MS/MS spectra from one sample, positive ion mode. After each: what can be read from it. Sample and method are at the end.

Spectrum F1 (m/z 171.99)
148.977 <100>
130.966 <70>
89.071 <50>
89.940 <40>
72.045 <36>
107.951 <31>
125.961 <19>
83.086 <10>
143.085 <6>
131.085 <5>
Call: Likely inorganic or metal-containing ion. (p = 0.80). It comes off at 2.8 min.

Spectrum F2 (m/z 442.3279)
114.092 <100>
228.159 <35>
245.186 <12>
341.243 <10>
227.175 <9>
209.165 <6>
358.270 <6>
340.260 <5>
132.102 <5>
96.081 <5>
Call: Low-mass fragments fit 114.092 C6H12NO+. It comes off at 2.7 min.

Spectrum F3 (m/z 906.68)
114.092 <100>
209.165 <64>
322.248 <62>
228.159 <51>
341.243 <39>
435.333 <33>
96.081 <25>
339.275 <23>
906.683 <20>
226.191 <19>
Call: Low-mass fragments fit 114.092 C6H12NO+, 96.081 C6H10N+. It comes off at 2.5 min.

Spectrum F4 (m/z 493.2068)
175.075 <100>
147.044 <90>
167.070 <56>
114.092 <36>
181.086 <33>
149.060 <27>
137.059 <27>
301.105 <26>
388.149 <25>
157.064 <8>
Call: Low-mass fragments fit 114.092 C6H12NO+. It comes off at 2.8 min.

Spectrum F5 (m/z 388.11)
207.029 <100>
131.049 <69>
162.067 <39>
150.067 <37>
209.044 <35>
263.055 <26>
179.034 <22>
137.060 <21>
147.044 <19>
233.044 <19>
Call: [M+H]+ of C20H18O8; a weak lead is Cleomiscosin A, COc1cc(C2Oc3c(OC)cc4ccc(=O)oc4c3OC2CO)ccc1O or something close to it. What was isolated is the M+1 isotope of that ion. (p = 0.67). It comes off at 2.9 min.

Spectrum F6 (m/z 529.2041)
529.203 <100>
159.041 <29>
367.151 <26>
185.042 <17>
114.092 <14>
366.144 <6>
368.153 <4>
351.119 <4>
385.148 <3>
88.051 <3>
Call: Low-mass fragments fit 114.092 C6H12NO+. It comes off at 2.7 min.

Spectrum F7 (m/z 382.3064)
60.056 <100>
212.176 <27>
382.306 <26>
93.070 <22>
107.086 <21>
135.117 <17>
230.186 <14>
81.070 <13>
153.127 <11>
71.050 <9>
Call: Low-mass fragments fit 153.127 C10H17O+, 107.086 C8H11+, 93.070 C7H9+, 81.070 C6H9+, 71.050 C4H7O+. It comes off at 2.6 min.

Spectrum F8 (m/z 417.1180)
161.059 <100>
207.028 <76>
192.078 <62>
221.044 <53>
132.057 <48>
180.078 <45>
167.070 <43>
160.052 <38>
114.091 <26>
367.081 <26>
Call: Low-mass fragments fit 114.091 C6H12NO+. It comes off at 2.8 min.

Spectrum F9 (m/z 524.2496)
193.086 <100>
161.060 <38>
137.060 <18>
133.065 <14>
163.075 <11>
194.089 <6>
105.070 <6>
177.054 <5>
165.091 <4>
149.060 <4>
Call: Low-mass fragments fit 105.070 C8H9+. It comes off at 2.7 min.

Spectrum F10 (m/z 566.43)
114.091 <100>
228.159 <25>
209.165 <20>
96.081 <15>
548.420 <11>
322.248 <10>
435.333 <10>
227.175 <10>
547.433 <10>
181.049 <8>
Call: Low-mass fragments fit 114.091 C6H12NO+, 96.081 C6H10N+. It comes off at 2.6 min.

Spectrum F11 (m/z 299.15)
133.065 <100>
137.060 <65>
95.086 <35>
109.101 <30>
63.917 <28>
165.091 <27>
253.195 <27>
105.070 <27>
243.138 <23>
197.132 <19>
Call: Low-mass fragments fit 109.101 C8H13+, 105.070 C8H9+, 95.086 C7H11+. It comes off at 2.7 min.

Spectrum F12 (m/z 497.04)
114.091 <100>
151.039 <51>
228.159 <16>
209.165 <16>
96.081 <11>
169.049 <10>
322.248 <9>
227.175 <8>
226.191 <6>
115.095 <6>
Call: Low-mass fragments fit 114.091 C6H12NO+, 96.081 C6H10N+. It comes off at 2.5 min.

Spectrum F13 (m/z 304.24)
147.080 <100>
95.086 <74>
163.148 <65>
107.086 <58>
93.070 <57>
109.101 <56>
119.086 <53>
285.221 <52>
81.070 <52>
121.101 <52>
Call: Low-mass fragments fit 163.148 C12H19+, 119.086 C9H11+, 109.101 C8H13+, 107.086 C8H11+, 95.086 C7H11+, 93.070 C7H9+, 81.070 C6H9+. It comes off at 2.8 min.

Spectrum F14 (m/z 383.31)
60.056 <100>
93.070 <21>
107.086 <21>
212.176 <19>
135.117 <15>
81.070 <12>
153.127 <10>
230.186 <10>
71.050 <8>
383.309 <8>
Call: Low-mass fragments fit 153.127 C10H17O+, 107.086 C8H11+, 93.070 C7H9+, 81.070 C6H9+, 71.050 C4H7O+. It comes off at 2.6 min.

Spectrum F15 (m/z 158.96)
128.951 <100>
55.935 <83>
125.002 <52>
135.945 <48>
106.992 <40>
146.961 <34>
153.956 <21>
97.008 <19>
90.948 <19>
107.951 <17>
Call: Likely inorganic or metal-containing ion. (p = 0.80). It comes off at 2.8 min.

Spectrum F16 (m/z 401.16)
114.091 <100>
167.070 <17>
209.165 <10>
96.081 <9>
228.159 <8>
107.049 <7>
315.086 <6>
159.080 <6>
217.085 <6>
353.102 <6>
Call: Probably not a sample metabolite as such: calcium adduct ion, CaC16H29N2O7+. (p = 0.50). It comes off at 2.6 min.

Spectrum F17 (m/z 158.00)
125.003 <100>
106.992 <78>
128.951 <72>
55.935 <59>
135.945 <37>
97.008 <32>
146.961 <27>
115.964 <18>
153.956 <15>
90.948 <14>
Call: Likely inorganic or metal-containing ion. (p = 0.80). It comes off at 2.8 min.

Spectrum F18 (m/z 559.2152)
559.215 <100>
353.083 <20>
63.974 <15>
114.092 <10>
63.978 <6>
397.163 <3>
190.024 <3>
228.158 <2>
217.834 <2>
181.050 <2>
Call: Low-mass fragments fit 114.092 C6H12NO+. It comes off at 2.6 min.

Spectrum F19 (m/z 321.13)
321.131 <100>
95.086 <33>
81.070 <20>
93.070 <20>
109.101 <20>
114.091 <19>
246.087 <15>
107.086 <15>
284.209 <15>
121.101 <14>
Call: Low-mass fragments fit 114.091 C6H12NO+, 109.101 C8H13+, 107.086 C8H11+, 95.086 C7H11+, 93.070 C7H9+, 81.070 C6H9+. It comes off at 2.7 min.

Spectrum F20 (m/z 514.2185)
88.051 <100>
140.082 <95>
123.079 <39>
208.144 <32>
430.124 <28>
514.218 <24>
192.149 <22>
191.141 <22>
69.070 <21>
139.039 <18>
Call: Low-mass fragments fit 140.082 C6H10N3O+, 139.039 C7H7O3+, 69.070 C5H9+. It comes off at 2.7 min.

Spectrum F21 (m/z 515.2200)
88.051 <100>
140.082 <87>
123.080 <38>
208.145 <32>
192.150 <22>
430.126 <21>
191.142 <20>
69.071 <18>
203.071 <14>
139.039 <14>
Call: Low-mass fragments fit 140.082 C6H10N3O+, 139.039 C7H7O3+. It comes off at 2.7 min.

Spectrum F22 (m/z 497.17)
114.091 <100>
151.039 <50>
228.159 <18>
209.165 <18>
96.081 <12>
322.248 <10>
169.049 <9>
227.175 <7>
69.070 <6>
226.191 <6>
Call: Low-mass fragments fit 114.091 C6H12NO+, 96.081 C6H10N+, 69.070 C5H9+. It comes off at 2.5 min.

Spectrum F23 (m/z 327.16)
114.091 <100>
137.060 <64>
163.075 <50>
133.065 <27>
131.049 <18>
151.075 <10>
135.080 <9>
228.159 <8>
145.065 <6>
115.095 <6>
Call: Low-mass fragments fit 135.080 C9H11O+, 114.091 C6H12NO+. It comes off at 2.7 min.

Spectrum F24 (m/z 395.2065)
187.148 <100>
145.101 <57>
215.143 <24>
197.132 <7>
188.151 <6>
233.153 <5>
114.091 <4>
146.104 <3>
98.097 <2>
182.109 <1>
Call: Low-mass fragments fit 145.101 C11H13+. It comes off at 2.8 min.

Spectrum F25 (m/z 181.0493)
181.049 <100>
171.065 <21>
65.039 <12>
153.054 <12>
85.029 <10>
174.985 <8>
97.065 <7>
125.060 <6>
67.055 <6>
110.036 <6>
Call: Low-mass fragments fit 153.054 C8H9O3+, 125.060 C7H9O2+, 97.065 C6H9O+, 85.029 C4H5O2+, 67.055 C5H7+, 65.039 C5H5+. It comes off at 2.6 min.

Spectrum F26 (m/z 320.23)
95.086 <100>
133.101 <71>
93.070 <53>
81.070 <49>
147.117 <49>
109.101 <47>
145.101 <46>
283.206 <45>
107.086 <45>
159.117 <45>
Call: The ion is C20H31O3+. What was isolated is the M+1 isotope of that ion. (p = 0.97). It comes off at 2.7 min.

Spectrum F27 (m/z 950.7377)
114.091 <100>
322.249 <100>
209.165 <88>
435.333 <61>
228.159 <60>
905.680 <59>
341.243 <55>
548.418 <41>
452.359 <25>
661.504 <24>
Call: Low-mass fragments fit 114.091 C6H12NO+. It comes off at 2.5 min.

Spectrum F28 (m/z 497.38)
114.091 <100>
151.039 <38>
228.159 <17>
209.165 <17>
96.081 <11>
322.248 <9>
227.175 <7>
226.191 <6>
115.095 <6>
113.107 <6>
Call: Low-mass fragments fit 114.091 C6H12NO+, 113.107 C6H13N2+, 96.081 C6H10N+. It comes off at 2.6 min.

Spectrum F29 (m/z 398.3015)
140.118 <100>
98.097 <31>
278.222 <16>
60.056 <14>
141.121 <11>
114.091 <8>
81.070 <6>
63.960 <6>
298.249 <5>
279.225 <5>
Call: Low-mass fragments fit 140.118 C7H14N3+, 114.091 C6H12NO+, 98.097 C6H12N+, 81.070 C6H9+. It comes off at 2.8 min.

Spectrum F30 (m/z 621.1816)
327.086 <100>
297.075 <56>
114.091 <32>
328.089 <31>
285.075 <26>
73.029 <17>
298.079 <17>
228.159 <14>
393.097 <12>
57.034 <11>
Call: Low-mass fragments fit 114.091 C6H12NO+, 73.029 C3H5O2+, 57.034 C3H5O+. It comes off at 2.6 min.

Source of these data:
Species: Euphorbiaceae
Mass spectrometer: Q-Exactive Plus
Preparation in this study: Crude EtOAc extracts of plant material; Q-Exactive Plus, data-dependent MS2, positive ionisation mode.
Method: Q-Exactive Plus, ddMS2, positive mode
Setting: New Caledonia
Material: plant crude extract
Extract: ethyl acetate
Dataset: New Caledonian Euphorbiaceae part1
Keywords: euphorbiaceae, new-caledonia
Repository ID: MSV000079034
